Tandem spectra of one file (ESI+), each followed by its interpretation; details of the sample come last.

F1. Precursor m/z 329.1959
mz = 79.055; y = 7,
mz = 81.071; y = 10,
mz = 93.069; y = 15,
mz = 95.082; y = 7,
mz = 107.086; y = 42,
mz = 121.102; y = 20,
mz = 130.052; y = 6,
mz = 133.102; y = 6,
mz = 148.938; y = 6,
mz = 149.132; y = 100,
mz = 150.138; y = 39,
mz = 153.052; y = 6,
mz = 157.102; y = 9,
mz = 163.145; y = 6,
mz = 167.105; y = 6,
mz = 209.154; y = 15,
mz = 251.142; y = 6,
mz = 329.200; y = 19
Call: Ion C17H29O6+, likely [M+H]+ of C17H28O6; structure open. A better scan would help confirm this. (p = 0.73). Retention 5.2 min.

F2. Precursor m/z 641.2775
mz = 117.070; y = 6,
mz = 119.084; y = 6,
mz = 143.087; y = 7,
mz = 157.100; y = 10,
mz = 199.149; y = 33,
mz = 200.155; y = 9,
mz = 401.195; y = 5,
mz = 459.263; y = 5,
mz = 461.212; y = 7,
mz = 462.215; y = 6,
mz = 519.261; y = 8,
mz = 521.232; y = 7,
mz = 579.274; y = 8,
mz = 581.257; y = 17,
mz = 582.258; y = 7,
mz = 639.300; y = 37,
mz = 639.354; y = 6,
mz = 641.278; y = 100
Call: Mass differences fit C2H4O2 to 581.257, C6H12O6 to 461.212. Low-mass fragments fit 157.100 C12H13+, 117.070 C9H9+. Retention 5.2 min.

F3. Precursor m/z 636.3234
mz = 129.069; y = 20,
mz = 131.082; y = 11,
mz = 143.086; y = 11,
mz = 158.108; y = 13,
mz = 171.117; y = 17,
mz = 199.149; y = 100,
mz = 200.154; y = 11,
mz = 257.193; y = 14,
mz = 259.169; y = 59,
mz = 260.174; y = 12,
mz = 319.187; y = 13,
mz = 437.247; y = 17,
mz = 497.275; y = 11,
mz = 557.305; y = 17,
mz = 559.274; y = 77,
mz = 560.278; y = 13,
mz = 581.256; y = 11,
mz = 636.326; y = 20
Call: Low-mass fragments fit 171.117 C13H15+, 143.086 C11H11+, 129.069 C10H9+. Retention 5.3 min.

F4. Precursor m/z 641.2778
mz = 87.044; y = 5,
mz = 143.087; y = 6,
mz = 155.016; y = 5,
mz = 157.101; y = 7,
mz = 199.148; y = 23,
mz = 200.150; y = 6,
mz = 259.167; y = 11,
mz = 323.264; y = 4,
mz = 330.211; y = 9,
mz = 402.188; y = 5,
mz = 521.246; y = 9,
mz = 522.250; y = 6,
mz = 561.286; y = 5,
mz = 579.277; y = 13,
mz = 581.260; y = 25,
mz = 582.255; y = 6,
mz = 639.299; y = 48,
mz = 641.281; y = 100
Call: Low-mass fragments fit 157.101 C12H13+, 87.044 C4H7O2+. Retention 5.3 min.

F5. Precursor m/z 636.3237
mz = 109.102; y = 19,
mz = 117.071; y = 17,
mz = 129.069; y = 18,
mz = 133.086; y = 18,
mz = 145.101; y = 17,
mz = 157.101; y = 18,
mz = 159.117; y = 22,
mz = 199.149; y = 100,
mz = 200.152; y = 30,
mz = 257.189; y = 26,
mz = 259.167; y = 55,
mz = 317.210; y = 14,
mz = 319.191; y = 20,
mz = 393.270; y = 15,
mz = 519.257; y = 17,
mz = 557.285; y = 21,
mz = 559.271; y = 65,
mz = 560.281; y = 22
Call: Low-mass fragments fit 159.117 C12H15+, 129.069 C10H9+, 109.102 C8H13+. Retention 5.3 min.

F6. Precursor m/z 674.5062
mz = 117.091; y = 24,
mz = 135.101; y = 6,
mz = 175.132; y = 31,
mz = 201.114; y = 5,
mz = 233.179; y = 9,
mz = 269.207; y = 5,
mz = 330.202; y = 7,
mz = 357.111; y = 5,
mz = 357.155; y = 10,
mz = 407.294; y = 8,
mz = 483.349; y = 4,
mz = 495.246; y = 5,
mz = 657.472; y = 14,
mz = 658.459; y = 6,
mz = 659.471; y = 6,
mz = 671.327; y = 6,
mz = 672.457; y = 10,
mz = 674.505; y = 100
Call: Ion formula C33H72NO12+; adduct and structure open. A better scan would help confirm this. Retention 5.3 min.

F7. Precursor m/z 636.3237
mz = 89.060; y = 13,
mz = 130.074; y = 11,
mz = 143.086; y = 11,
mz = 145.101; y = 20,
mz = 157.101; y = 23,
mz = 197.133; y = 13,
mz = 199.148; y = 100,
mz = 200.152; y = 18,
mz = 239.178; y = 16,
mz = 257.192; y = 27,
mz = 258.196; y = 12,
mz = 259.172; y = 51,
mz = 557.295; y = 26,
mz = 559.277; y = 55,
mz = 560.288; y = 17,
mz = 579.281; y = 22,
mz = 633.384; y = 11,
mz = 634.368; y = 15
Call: Low-mass fragments fit 157.101 C12H13+, 145.101 C11H13+, 89.060 C4H9O2+. Retention 5.3 min.

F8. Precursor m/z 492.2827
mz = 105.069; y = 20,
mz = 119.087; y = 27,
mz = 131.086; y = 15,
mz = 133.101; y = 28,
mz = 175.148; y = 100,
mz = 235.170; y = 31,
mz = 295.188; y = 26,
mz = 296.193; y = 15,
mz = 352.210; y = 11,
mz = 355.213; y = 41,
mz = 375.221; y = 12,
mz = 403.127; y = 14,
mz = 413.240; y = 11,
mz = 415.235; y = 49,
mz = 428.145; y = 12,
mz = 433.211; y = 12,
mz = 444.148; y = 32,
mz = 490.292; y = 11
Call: Ion C23H42NO10+, likely [M+NH4]+ of C23H38O10; structure open. A better scan would help confirm this. (p = 0.87). Retention 5.3 min.

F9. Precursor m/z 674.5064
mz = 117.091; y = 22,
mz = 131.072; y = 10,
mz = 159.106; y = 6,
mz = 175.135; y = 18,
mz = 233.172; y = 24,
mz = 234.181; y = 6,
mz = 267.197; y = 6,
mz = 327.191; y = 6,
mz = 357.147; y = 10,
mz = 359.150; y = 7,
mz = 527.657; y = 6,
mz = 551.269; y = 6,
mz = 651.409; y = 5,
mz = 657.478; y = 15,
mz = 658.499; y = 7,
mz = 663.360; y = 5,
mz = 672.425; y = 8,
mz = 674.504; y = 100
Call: Ion formula C33H72NO12+; adduct and structure open. A better scan would help confirm this. Retention 5.3 min.

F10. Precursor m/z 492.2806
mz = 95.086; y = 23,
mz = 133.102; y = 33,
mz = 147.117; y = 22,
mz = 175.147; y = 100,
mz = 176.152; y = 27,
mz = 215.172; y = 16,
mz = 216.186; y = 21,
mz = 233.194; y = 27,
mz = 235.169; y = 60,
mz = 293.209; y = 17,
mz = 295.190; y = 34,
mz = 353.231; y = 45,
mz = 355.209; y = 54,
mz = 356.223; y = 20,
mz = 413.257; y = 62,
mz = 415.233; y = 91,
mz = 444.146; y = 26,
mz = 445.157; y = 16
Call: Ion formula C23H42NO10+; adduct and structure open. (p = 0.94). Retention 5.3 min.

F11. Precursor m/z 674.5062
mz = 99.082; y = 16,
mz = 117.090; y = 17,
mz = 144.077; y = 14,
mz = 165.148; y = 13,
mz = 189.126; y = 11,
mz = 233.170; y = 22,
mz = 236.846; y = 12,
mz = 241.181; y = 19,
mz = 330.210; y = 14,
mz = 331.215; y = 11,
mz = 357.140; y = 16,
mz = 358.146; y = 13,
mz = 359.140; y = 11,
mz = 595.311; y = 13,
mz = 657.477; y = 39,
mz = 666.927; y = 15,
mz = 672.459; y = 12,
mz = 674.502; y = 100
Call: Ion formula C33H72NO12+; adduct and structure open. A better scan would help confirm this. Retention 5.3 min.

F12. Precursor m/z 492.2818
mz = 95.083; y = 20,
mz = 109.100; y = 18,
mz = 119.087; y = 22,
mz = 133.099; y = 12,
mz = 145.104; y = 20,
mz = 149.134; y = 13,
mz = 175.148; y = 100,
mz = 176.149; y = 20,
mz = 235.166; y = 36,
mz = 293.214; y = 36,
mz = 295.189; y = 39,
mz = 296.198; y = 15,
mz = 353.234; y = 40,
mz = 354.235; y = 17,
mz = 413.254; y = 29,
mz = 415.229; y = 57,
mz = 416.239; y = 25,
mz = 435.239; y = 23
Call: Ion formula C23H42NO10+; adduct and structure open. A better scan would help confirm this. Retention 5.3 min.

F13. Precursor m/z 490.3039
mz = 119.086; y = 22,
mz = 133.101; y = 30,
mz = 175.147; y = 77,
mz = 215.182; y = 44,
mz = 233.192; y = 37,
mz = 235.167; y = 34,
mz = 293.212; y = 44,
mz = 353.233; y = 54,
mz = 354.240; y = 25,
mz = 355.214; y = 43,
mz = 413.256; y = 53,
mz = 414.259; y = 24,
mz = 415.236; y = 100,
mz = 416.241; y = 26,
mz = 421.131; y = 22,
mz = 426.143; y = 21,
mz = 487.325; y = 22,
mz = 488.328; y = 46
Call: Ion formula probably C24H44NO9+. A better scan would help confirm this. Retention 5.3 min.

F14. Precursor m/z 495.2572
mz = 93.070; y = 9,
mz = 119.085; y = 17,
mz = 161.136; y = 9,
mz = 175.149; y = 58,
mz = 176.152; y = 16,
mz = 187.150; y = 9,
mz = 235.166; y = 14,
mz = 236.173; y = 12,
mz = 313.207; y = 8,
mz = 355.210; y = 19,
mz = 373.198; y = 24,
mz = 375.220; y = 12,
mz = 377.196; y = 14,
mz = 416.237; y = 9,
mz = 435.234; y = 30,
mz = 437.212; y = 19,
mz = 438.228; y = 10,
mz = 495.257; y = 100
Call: Ion formula probably C24H40NaO9+. A better scan would help confirm this. (p = 0.80). Retention 5.4 min.

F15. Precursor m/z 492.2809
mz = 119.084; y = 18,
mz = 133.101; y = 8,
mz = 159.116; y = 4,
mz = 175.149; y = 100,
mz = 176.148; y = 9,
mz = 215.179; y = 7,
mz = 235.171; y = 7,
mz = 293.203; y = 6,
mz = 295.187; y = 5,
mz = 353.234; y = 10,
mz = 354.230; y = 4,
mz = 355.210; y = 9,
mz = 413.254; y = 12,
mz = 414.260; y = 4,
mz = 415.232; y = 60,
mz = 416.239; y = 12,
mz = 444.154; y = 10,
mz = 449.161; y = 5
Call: Fragment formulas: 415.232 C21H35O8+, 175.149 C13H19+, 119.084 C9H11+. Ion C23H42NO10+, likely [M+NH4]+ of C23H38O10; structure open. Likely class: Carboxylic acids and derivatives. (p = 0.84). Retention 5.4 min.
Chance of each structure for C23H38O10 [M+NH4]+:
  0.09 (4,6,7,9-tetraacetyloxy-5-propyldecan-2-yl) acetate, CCCC(C(CC(C)OC(C)=O)OC(C)=O)C(OC(C)=O)C(CC(C)OC(C)=O)OC(C)=O
  0.05 CCCC(CC(CC(CC(CC(C)OC(C)=O)OC(C)=O)OC(C)=O)OC(C)=O)OC(C)=O (in silico)
  0.86 other

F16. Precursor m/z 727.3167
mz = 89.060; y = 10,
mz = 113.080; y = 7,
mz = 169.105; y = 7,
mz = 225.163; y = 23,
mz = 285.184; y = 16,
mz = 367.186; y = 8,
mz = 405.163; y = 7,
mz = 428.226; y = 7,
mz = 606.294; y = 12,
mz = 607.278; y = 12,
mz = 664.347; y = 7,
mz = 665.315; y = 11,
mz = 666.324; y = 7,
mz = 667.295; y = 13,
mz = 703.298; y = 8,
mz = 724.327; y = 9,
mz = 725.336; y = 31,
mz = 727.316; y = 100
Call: Ion formula probably C33H52NaO16+. This ion alone may not settle the call. Retention 5.4 min.

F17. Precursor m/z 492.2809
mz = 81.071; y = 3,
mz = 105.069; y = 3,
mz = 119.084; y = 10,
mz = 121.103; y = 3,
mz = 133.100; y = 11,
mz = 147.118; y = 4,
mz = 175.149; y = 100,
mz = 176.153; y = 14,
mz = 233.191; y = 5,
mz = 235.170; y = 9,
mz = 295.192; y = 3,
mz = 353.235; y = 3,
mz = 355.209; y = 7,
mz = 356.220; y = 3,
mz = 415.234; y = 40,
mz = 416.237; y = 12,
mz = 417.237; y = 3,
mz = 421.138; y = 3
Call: Ion C23H42NO10+, likely [M+NH4]+ of C23H38O10; structure open. Likely class: Carboxylic acids and derivatives. (p = 0.86). Retention 5.4 min.
Chance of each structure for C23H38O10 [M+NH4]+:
  0.09 (4,6,7,9-tetraacetyloxy-5-propyldecan-2-yl) acetate, CCCC(C(CC(C)OC(C)=O)OC(C)=O)C(OC(C)=O)C(CC(C)OC(C)=O)OC(C)=O
  0.05 CCCC(CC(CC(CC(CC(C)OC(C)=O)OC(C)=O)OC(C)=O)OC(C)=O)OC(C)=O (in silico)
  0.86 other

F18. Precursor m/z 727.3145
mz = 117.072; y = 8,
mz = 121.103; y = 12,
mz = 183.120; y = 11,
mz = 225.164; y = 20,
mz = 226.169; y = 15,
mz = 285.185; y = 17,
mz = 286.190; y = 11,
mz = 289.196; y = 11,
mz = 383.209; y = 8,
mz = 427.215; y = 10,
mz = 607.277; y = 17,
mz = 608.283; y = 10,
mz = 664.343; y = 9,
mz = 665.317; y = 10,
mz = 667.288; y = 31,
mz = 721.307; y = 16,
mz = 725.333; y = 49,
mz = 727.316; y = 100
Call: Ion formula probably C33H52NaO16+. This ion alone may not settle the call. (p = 0.72). Retention 5.4 min.

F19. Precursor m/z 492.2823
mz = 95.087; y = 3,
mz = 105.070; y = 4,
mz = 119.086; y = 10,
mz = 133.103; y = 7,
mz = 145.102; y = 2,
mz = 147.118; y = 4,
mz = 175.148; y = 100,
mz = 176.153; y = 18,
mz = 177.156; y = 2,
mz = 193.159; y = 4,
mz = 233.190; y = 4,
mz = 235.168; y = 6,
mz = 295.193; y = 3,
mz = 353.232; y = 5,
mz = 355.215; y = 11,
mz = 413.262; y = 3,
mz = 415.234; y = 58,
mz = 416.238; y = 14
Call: Fragments: 415.234 C21H35O8+, 353.232 C20H33O5+, 235.168 C15H23O2+, 193.159 C13H21O+, 175.148 C13H19+, 119.086 C9H11+. Ion C23H42NO10+, likely [M+NH4]+ of C23H38O10; structure open. Likely class: Carboxylic acids and derivatives. (p = 0.86). Retention 5.4 min.
Chance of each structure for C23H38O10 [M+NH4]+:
  0.09 (4,6,7,9-tetraacetyloxy-5-propyldecan-2-yl) acetate, CCCC(C(CC(C)OC(C)=O)OC(C)=O)C(OC(C)=O)C(CC(C)OC(C)=O)OC(C)=O
  0.05 CCCC(CC(CC(CC(CC(C)OC(C)=O)OC(C)=O)OC(C)=O)OC(C)=O)OC(C)=O (in silico)
  0.86 other

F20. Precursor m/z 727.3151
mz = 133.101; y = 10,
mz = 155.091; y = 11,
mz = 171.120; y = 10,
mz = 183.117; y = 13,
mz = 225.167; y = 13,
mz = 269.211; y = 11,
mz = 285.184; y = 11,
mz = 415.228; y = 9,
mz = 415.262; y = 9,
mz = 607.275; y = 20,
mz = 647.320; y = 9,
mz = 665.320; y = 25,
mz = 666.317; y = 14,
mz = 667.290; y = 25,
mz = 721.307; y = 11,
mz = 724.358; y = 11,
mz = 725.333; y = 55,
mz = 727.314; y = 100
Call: Ion formula probably C33H52NaO16+. This ion alone may not settle the call. Retention 5.4 min.

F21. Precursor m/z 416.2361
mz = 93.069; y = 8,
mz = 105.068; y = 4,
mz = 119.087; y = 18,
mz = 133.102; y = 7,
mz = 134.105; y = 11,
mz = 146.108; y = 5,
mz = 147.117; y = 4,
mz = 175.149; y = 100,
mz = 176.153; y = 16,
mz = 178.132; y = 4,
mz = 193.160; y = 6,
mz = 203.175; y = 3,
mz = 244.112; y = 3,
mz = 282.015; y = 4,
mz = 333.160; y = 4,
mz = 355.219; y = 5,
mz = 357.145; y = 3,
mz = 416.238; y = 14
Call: Ion C23H34N3O2S+, likely [M+H]+ of C23H33N3O2S; structure open. (p = 0.74). Retention 5.4 min.
Chance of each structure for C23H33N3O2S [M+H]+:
  0.53 Cc1cc(C(C)(C)C)cc(C)c1CN1CCN(c2ccc(S(N)(=O)=O)cc2)CC1
  0.47 other

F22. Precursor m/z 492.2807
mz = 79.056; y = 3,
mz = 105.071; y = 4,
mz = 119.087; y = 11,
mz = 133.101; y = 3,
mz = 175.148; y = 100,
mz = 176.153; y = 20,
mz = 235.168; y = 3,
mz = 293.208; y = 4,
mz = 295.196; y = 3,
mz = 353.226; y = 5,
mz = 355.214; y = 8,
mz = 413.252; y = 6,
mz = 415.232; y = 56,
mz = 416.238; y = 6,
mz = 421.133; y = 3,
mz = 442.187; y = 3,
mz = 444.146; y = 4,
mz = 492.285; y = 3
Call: Fragments: 415.232 C21H35O8+, 413.252 C22H37O7+, 175.148 C13H19+. Ion C23H42NO10+, likely [M+NH4]+ of C23H38O10; structure open. Likely class: Carboxylic acids and derivatives. (p = 0.86). Retention 5.4 min.
Chance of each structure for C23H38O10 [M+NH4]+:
  0.09 (4,6,7,9-tetraacetyloxy-5-propyldecan-2-yl) acetate, CCCC(C(CC(C)OC(C)=O)OC(C)=O)C(OC(C)=O)C(CC(C)OC(C)=O)OC(C)=O
  0.05 CCCC(CC(CC(CC(CC(C)OC(C)=O)OC(C)=O)OC(C)=O)OC(C)=O)OC(C)=O (in silico)
  0.86 other

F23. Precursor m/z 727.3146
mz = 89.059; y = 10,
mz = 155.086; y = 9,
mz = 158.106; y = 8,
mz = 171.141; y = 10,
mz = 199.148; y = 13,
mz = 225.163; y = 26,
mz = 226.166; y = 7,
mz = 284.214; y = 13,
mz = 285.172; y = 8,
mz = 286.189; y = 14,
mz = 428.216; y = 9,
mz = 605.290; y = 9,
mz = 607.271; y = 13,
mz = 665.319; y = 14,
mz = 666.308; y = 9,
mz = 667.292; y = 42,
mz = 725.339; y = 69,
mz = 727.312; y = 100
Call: Ion formula probably C33H52NaO16+. This ion alone may not settle the call. (p = 0.67). Retention 5.5 min.

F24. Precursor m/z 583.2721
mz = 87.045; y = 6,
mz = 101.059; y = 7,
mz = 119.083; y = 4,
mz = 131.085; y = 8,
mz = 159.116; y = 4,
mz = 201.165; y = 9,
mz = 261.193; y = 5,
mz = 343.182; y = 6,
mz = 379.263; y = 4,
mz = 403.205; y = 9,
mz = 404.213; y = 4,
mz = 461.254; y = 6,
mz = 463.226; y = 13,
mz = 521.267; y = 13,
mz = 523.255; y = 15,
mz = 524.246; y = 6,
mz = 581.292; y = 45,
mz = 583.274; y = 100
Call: Ion formula probably C27H44NaO12+. A better scan would help confirm this. Retention 5.5 min.

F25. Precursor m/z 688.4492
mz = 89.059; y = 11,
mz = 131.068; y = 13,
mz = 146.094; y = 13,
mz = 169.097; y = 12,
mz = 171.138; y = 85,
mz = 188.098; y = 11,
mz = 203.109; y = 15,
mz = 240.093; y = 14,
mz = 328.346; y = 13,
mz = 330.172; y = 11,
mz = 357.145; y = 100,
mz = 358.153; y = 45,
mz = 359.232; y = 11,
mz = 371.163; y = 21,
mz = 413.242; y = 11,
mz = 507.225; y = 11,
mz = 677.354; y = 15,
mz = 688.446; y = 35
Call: Ion formula probably C32H66NO14+. A better scan would help confirm this. Retention 5.5 min.

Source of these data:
Source: Homo sapiens
Mass spectrometer: maXis
Study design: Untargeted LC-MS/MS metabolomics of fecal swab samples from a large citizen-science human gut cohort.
Run details: extract: 90% ethanol, resuspended in 50% methanol; clinical group: healthy; material: feces
Dataset: AmericanGut3K dataset
MassIVE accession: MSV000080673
